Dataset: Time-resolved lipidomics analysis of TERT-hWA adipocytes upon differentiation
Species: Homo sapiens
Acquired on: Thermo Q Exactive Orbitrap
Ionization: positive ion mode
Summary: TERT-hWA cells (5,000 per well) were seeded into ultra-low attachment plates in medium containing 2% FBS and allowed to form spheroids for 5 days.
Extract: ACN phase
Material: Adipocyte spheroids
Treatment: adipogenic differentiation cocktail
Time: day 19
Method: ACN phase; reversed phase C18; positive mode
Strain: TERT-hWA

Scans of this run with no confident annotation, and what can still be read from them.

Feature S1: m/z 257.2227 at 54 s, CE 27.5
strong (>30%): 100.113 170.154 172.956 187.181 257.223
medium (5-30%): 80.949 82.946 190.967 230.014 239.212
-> Likely formula C14H28N2O2 ([M+H]+, ion C14H29N2O2+).
Chance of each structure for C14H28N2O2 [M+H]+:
- 30% N-[6-(butanoylamino)hexyl]butanamide, CCCC(=O)NCCCCCCNC(=O)CCC
- 70% not listed
Annotated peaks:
- 100.113 = C6H14N+
- 170.154 = C10H20NO+ (loss of C4H9NO)
- 187.181 = C10H23N2O+ (loss of C4H6O)
- 239.212 = C14H27N2O+ (loss of H2O)
- 257.223 = precursor

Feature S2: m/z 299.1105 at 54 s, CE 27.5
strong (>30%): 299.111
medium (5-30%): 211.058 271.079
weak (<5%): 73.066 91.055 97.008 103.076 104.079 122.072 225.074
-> [M+Na]+ of C12H20O7, probably Triethyl citrate, CCOC(=O)CC(O)(CC(=O)OCC)C(=O)OCC. Class: Carboxylic acids and derivatives.
Chance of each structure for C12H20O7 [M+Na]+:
- 89% Triethyl citrate, CCOC(=O)CC(O)(CC(=O)OCC)C(=O)OCC
- 11% not listed
Annotated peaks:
- 73.066 = C4H9O+
- 91.055 = C7H7+
- 103.076 = C5H11O2+
- 211.058 = C8H12NaO5+ (loss of C4H8O2)
- 225.074 = C9H14NaO5+ (loss of C3H6O2)
- 271.079 = C10H16NaO7+ (loss of C2H4)
- 299.111 = precursor

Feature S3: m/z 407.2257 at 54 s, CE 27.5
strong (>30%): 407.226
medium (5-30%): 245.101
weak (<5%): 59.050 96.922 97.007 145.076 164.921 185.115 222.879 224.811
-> Ion formula probably C17H36NaO9+. This ion alone may not settle the call.

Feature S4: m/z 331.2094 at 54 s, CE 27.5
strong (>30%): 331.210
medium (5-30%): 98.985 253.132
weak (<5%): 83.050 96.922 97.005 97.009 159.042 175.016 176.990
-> The ion is C15H32NaO6+. This ion alone may not settle the call.

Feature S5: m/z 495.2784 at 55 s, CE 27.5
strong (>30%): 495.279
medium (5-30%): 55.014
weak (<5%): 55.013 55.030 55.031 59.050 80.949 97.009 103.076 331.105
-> Low-mass fragments fit 103.076 C5H11O2+, 55.030 C2H3N2+. The spectrum may be mixed.

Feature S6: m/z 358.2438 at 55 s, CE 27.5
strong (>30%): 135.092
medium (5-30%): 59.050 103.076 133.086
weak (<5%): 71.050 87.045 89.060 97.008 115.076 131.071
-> Ion formula probably C15H36NO8+. This spectrum alone may not be enough to confirm it. The spectrum may be mixed.

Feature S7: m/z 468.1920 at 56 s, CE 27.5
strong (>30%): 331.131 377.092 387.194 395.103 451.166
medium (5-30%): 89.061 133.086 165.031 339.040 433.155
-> Mass differences fit NH3 to 451.166, H2O + NH3 to 433.155. Low-mass fragments fit 133.086 C6H13O3+.

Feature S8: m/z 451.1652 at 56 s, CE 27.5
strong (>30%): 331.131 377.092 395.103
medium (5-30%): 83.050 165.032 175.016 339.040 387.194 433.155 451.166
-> Mass differences fit H2O to 433.155, C4H8 to 395.103. Candidate ion formulas, none certain: C19H33O8P2+ 0.89. The first would be C19H32O8P2 as [M+H]+. Assuming C19H33O8P2+: assigned ions: 433.155 C19H31O7P2+, 395.103 C15H25O8P2+, 377.092 C15H23O7P2+, 339.040 C11H17O8P2+, 175.016 C6H8O4P+, 165.032 C5H10O4P+, 83.050 C5H7O+.

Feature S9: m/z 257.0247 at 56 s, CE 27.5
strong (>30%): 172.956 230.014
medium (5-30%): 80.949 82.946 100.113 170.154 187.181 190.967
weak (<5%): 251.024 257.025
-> Mass differences fit HCN to 230.014. Candidate ion formulas, none certain: C11H11Cl2N2O+ 0.83. The first would be C11H10Cl2N2O as [M+H]+. Assuming C11H11Cl2N2O+: fragment formulas: 230.014 C10H10Cl2NO+, 172.956 C7H3Cl2O+, 82.946 CHCl2+. The spectrum may be mixed.

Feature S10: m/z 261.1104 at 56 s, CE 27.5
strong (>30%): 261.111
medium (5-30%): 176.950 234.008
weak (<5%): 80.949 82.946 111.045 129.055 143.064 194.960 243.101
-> Low-mass fragments fit 129.055 C6H9O3+, 111.045 C6H7O2+. The spectrum may be mixed.

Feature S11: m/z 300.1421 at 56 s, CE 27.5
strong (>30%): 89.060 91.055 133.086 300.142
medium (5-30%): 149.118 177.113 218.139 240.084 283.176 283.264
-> Ion formula probably C12H23NNaO6+. This ion alone may not settle the call. The spectrum may be mixed.
Annotated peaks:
- 89.060 = C4H9O2+
- 91.055 = C7H7+
- 133.086 = C6H13O3+
- 149.118 = C7H17O3+
- 177.113 = C8H17O4+
- 218.139 = C10H20NO4+ (loss of C2H3NaO2)
- 240.084 = C9H15NNaO5+ (loss of C3H8O)
- 300.142 = precursor

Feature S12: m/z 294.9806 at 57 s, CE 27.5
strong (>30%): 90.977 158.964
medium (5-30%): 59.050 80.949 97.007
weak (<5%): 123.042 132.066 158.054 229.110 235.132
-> Likely inorganic or metal-containing ion. The spectrum may be mixed.

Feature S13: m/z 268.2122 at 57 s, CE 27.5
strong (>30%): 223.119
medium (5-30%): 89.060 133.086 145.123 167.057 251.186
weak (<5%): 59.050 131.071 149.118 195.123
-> The ion is C12H30NO5+. Much of the strong signal is not assigned to this ion. The spectrum may be mixed.

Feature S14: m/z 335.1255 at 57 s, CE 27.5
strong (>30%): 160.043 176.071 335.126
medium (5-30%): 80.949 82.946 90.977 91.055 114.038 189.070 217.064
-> The ion is C19H20NaO4+. This ion alone may not settle the call. Much of the strong signal is not assigned to this ion. The spectrum may be mixed.

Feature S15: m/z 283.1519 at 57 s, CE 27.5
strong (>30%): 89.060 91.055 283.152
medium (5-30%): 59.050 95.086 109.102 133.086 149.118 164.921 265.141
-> Ion formula probably C13H24NaO5+. This scan alone may not settle the call. The spectrum may be mixed.
Annotated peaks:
- 59.050 = C3H7O+
- 89.060 = C4H9O2+
- 91.055 = C7H7+
- 95.086 = C7H11+
- 109.102 = C8H13+
- 133.086 = C6H13O3+
- 149.118 = C7H17O3+
- 265.141 = C13H22NaO4+ (loss of H2O)
- 283.152 = precursor

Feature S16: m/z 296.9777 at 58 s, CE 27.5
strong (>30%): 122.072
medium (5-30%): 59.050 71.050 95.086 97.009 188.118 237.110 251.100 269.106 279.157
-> Low-mass fragments fit 95.086 C7H11+. The spectrum may be mixed.

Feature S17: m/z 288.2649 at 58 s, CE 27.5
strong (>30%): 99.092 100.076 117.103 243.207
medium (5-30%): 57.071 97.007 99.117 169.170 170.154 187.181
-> Mass differences fit C2H7N to 243.207. Candidate ion formulas, none certain: C15H34N3O2+ 0.71. The first would be C15H33N3O2 as [M+H]+. Assuming C15H34N3O2+: assigned ions: 243.207 C13H27N2O2+, 187.181 C10H23N2O+, 170.154 C10H20NO+, 169.170 C10H21N2+, 117.103 C5H13N2O+, 100.076 C5H10NO+, 99.117 C7H15+, 99.092 C5H11N2+, 57.071 C4H9+.

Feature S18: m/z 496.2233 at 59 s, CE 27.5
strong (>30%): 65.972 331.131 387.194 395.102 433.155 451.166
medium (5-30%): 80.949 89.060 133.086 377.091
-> Mass differences fit C2H7N to 451.166. Low-mass fragments fit 133.086 C6H13O3+, 89.060 C4H9O2+.

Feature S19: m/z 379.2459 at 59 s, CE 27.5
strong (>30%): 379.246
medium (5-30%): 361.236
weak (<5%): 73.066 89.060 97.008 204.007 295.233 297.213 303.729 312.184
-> Mass differences fit H2O to 361.236. Low-mass fragments fit 89.060 C4H9O2+.

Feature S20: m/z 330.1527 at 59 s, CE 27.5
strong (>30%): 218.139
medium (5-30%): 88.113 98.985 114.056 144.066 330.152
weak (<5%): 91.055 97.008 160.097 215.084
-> Likely formula C13H25NO7 ([M+Na]+, ion C13H25NNaO7+). This ion alone may not settle the call.
Annotated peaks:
- 88.113 = C5H14N+
- 114.056 = C5H8NO2+
- 144.066 = C6H10NO3+
- 160.097 = C7H14NO3+
- 218.139 = C10H20NO4+
- 330.152 = precursor

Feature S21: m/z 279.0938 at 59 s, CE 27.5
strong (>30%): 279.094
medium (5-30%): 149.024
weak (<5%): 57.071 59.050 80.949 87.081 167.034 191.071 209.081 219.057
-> The ion is C18H16OP+. This scan alone may not settle the call. The spectrum may be mixed.

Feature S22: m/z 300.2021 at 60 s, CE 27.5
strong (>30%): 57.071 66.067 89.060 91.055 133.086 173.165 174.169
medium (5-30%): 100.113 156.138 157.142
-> The ion is C12H30NO7+. This ion alone may not settle the call. The spectrum may be mixed.

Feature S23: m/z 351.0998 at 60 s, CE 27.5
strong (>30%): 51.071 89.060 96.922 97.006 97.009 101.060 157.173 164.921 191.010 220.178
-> The ion is C19H20KO4+. This ion alone may not settle the call. The spectrum may be mixed.

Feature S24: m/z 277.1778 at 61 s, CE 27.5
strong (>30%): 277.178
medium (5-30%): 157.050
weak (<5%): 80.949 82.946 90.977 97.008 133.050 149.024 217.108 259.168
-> The ion is C15H26NaO3+. This ion alone may not settle the call. The spectrum may be mixed.

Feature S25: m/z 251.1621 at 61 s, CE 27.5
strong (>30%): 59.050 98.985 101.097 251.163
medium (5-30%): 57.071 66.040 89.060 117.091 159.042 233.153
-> Low-mass fragments fit 117.091 C6H13O2+, 101.097 C6H13O+, 89.060 C4H9O2+. The spectrum may be mixed.

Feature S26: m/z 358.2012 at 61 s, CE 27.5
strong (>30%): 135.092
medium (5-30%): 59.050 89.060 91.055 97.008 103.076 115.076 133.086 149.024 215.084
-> Ion formula probably C21H28NO4+. This scan alone may not settle the call. The spectrum may be mixed.

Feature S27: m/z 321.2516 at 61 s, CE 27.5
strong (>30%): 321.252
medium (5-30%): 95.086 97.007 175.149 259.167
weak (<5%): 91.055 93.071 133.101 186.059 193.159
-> Likely formula C17H34N2O2 ([M+Na]+, ion C17H34N2NaO2+). This ion alone may not settle the call. The spectrum may be mixed.
Annotated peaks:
- 91.055 = C7H7+
- 93.071 = C7H9+
- 95.086 = C7H11+
- 133.101 = C10H13+
- 175.149 = C13H19+
- 193.159 = C13H21O+
- 321.252 = precursor

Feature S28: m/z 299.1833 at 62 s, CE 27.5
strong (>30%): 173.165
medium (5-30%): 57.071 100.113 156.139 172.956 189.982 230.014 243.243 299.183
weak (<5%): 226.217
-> Low-mass fragments fit 173.165 C9H21N2O+, 156.139 C9H18NO+, 100.113 C6H14N+. Candidate ion formulas, none certain: C12H23N6O3+ 0.26. The spectrum may be mixed.

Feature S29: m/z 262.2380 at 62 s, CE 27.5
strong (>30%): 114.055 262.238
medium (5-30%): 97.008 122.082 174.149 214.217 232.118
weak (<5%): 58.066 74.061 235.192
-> Ion formula probably C14H32NO3+. The spectrum may be mixed.

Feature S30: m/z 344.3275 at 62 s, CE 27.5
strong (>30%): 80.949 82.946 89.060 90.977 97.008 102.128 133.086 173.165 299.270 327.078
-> Mass differences fit C2H7N to 299.270. Low-mass fragments fit 173.165 C9H21N2O+, 133.086 C6H13O3+, 102.128 C6H16N+, 89.060 C4H9O2+. The spectrum may be mixed.
